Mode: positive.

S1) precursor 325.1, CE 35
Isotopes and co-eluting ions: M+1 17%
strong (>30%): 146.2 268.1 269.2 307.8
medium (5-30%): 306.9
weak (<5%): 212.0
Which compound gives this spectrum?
Best ion formula, uncertain: C15H21N2O6+. The call may need more than this one scan. tR 13.5 min.

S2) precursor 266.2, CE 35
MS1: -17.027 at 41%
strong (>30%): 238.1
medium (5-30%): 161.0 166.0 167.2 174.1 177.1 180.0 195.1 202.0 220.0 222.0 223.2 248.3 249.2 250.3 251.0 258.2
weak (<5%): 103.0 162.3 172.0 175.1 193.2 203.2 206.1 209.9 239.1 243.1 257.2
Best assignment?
Best ion formula, uncertain: C13H32NO4+. The call may need more than this one scan. tR 13.2 min.

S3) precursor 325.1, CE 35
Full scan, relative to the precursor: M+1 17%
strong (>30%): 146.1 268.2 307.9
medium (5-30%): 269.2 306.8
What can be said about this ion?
Best ion formula, uncertain: C15H21N2O6+. The call may need more than this one scan. tR 13.6 min.

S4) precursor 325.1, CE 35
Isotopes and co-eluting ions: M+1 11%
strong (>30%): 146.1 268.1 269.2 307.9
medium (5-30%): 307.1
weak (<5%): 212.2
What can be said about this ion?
Best ion formula, uncertain: C15H21N2O6+. The call may need more than this one scan. tR 13.6 min.

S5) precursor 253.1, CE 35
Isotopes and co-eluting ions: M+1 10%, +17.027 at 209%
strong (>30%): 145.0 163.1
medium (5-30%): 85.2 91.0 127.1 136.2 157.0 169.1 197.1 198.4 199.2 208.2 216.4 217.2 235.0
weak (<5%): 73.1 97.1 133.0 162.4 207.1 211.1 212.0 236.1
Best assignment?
Best ion formula, uncertain: C10H21O7+. The call may need more than this one scan. tR 12.8 min.

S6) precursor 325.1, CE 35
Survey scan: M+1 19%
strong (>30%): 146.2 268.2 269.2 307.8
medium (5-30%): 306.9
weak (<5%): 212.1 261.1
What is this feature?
Best ion formula, uncertain: C15H21N2O6+. The call may need more than this one scan. tR 13.4 min.

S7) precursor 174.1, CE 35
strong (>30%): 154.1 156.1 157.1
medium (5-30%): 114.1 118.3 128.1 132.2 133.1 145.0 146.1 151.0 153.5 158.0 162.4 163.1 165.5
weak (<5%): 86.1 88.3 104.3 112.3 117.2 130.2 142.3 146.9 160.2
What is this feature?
Best ion formula, uncertain: C9H20NS+. The call may need more than this one scan. The spectrum may be mixed. tR 12.7 min.

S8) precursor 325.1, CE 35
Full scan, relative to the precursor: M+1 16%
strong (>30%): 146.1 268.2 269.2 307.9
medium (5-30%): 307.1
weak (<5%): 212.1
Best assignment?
Best ion formula, uncertain: C15H21N2O6+. The call may need more than this one scan. tR 13.5 min.
